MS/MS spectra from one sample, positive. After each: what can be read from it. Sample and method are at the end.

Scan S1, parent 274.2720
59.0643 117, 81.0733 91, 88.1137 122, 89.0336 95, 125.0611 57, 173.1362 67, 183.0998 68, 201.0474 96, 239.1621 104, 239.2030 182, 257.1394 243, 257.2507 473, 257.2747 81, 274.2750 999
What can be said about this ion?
Tentative composition C16H36NO2+. This scan alone may not settle the call. Eluted at 126 s.

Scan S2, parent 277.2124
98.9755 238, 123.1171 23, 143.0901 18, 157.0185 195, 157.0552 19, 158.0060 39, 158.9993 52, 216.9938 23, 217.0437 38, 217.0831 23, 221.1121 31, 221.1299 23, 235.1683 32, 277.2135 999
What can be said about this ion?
Ion formula C16H30NaO2+; adduct and structure open. Another ion of the same compound would help confirm this. Eluted at 126 s.

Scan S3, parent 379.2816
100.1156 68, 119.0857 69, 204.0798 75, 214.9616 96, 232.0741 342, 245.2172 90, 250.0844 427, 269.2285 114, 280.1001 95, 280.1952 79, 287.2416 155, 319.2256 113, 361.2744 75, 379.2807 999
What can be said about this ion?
Fragments with one fitting formula: 119.0857 C9H11+. Eluted at 127 s.

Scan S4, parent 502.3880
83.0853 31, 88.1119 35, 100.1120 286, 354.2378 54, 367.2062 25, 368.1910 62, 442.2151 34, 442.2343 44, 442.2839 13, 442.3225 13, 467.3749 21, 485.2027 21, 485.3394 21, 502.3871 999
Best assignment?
Tentative formulas, best first: C31H52NO4+, score 0.10. Fragments with one fitting formula: 100.1120 C6H14N+, 88.1119 C5H14N+, 83.0853 C6H11+. Eluted at 127 s.

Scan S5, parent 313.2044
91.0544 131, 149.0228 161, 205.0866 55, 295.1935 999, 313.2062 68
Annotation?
Tentative formulas, best first: C16H30N2O2P+, score 0.21. Neutral losses: H2O to 295.1935. Fragments with one fitting formula: 91.0544 C7H7+. Eluted at 132 s.

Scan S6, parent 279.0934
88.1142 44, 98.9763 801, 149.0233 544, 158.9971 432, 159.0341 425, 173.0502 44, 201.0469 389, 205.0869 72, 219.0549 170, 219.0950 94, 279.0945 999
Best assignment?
Ion formula C18H16OP+; adduct and structure open. Much of the strong signal is not assigned to this ion. Eluted at 137 s.

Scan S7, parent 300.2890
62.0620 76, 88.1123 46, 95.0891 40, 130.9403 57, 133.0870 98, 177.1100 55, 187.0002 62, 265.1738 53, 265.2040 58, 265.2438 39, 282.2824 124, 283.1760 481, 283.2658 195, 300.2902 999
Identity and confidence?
Ion formula C18H38NO2+; adduct and structure open. Eluted at 137 s.

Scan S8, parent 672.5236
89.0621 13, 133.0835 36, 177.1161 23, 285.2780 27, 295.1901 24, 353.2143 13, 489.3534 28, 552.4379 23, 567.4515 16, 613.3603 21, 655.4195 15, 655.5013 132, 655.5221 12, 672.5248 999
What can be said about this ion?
Tentative composition C34H74NO11+. This spectrum alone may not be enough to confirm it. Eluted at 139 s.
Annotated peaks: 285.2780 = C18H37O2+; 295.1901 = C17H27O4+; 552.4379 = C33H60O6+•; 567.4515 = C33H61NO6+•; 655.5013 = C34H71O11+ loss of NH3; 672.5248 = precursor
Possible structures for C34H70O11 [M+NH4]+ (probability): CCCCCCCCCCCCCCOCCOCCOCCOCCOCCOCCOCCOCCOCCOCCO, p=0.25; CCCCCCCCCCCCOCCOCCOCCOCCOCCOCCOCCOCCOCCOCCOCC, p=0.05; none of these, p=0.70

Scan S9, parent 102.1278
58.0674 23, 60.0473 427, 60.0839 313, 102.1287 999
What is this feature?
Tentative composition C6H16N+. Eluted at 139 s.

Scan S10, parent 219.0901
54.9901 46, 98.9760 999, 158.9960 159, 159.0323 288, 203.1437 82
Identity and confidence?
Likely metal adduct ion. Eluted at 140 s.

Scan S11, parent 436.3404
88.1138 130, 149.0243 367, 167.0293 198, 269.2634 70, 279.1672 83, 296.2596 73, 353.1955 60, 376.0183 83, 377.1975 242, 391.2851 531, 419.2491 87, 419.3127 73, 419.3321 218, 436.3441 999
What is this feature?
Tentative composition C26H46NO4+. Eluted at 140 s.

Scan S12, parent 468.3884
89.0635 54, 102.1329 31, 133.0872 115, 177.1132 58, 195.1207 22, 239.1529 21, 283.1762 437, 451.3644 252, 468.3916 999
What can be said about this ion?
Tentative composition C24H54NO7+. This spectrum alone may not be enough to confirm it. Eluted at 141 s.
Annotated peaks: 283.1762 = C12H27O7+; 451.3644 = C24H51O7+ loss of NH3; 468.3916 = precursor
Possible structures for C24H50O7 [M+NH4]+ (probability): CCCCCCCCCCOCC(C)OCC(C)OCCOCCOCCOCCO (in silico), p=0.11; none of these, p=0.89

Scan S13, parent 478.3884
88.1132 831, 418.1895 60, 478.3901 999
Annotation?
Ion formula C29H52NO4+; adduct and structure open. This scan alone may not settle the call. Eluted at 143 s.

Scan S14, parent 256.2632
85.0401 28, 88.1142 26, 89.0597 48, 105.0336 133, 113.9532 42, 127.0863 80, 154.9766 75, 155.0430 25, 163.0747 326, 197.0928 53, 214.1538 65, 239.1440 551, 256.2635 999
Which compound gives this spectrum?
Tentative composition C16H34NO+. Eluted at 147 s.

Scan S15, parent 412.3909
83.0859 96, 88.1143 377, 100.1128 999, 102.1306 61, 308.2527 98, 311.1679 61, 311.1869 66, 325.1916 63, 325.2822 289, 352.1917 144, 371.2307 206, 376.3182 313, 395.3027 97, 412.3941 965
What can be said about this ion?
Fragments with one fitting formula: 100.1128 C6H14N+, 83.0859 C6H11+. Eluted at 148 s.

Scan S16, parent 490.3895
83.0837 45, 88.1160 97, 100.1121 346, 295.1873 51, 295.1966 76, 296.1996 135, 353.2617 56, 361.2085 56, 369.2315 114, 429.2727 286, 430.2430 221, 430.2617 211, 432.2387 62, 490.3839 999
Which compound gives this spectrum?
Fragments with one fitting formula: 100.1121 C6H14N+. Eluted at 153 s.

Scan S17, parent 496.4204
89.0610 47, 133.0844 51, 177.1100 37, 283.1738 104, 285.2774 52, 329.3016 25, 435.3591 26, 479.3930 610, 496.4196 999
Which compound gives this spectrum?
Ion C26H58NO7+, likely [M+NH4]+ of C26H54O7; structure open. This scan alone may not settle the call. Eluted at 153 s.
Annotated peaks: 283.1738 = C12H27O7+; 479.3930 = C26H55O7+ loss of NH3; 496.4196 = precursor
Possible structures for C26H54O7 [M+NH4]+ (probability): 3,6,9,12,15,18-Hexaoxadotriacontan-1-ol, CCCCCCCCCCCCCCOCCOCCOCCOCCOCCOCCO, p=0.39; CCCCCCCCCCCCC(C)OCCOCCOCCOCCOCCOCCO (in silico), p=0.04; none of these, p=0.57

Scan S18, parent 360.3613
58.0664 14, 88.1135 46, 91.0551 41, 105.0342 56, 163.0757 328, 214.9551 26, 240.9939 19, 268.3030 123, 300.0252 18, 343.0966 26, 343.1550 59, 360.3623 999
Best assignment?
Tentative composition C25H46N+. This spectrum alone may not be enough to confirm it. Eluted at 155 s.

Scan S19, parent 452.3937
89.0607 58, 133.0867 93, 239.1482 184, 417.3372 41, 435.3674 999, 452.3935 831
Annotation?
Tentatively CCCCCCCCCCCCCCOCCOCCOCCOCCOCCO or a related isomer (C24H50O6, [M+NH4]+). Likely class: Organooxygen compounds. Eluted at 156 s.
Annotated peaks: 239.1482 = C10H23O6+; 435.3674 = C24H51O6+ loss of NH3; 452.3935 = precursor
Possible structures for C24H50O6 [M+NH4]+ (probability): CCCCCCCCCCCCCCOCCOCCOCCOCCOCCO, p=0.64; none of these, p=0.36

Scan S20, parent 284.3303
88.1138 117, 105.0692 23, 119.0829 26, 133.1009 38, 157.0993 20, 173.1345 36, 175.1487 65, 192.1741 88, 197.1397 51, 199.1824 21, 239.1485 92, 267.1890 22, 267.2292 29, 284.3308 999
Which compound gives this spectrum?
Tentative composition C19H42N+. Eluted at 158 s.

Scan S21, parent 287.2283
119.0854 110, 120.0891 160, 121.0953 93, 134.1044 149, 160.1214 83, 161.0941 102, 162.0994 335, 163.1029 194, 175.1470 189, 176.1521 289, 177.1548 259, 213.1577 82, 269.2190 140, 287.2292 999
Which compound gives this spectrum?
Neutral losses: H2O to 269.2190. Eluted at 158 s.

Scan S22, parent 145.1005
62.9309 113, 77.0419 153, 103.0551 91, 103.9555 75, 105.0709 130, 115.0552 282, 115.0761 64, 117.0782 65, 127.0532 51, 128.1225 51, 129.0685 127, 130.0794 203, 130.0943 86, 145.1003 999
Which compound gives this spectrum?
Tentative composition C11H13+. May be an in-source fragment. Eluted at 160 s.

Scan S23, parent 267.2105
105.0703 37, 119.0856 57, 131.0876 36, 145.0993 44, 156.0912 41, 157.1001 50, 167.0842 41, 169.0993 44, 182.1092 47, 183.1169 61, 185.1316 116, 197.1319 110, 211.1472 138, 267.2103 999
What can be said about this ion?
Ion formula C20H27+; adduct and structure open. Eluted at 160 s.

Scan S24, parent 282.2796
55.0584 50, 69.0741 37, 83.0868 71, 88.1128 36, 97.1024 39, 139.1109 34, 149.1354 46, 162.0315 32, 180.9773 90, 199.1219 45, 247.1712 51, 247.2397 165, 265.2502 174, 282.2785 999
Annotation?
Ion formula C18H36NO+; adduct and structure open. Eluted at 160 s.

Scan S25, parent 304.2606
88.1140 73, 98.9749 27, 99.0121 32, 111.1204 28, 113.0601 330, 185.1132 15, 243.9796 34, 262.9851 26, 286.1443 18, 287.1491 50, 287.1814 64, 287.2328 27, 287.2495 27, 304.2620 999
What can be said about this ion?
Ion formula C18H35NNaO+; adduct and structure open. Another ion of the same compound would help confirm this. Eluted at 161 s.

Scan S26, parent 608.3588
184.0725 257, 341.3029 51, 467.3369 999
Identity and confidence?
Tentative composition C29H55NO10P+. Eluted at 162 s.
Annotated peaks: 184.0725 = C5H15NO4P+; 467.3369 = C27H47O6+

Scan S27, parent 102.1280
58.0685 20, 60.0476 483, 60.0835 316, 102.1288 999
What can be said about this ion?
Tentative composition C6H16N+. Eluted at 162 s.

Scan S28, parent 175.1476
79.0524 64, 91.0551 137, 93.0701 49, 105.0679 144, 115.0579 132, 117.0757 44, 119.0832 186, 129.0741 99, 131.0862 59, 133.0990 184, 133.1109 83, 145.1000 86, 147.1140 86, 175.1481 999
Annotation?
Ion formula C13H19+; adduct and structure open. This scan alone may not settle the call. Eluted at 163 s.

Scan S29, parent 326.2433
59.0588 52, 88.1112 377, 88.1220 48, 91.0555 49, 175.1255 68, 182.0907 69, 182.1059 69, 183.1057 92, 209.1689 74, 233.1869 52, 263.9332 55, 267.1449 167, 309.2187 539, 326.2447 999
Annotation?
Tentative composition C17H32N3O3+. Eluted at 163 s.
Annotated peaks: 88.1112 = C5H14N+; 182.1059 = C9H14N2O2+•; 233.1869 = C11H25N2O3+ loss of C6H7N; 309.2187 = C17H29N2O3+ loss of NH3; 326.2447 = precursor

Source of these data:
Organism: Mus musculus
This injection: material: retina; enos background: +/+; genotype: db/db; health: diabetic
Study: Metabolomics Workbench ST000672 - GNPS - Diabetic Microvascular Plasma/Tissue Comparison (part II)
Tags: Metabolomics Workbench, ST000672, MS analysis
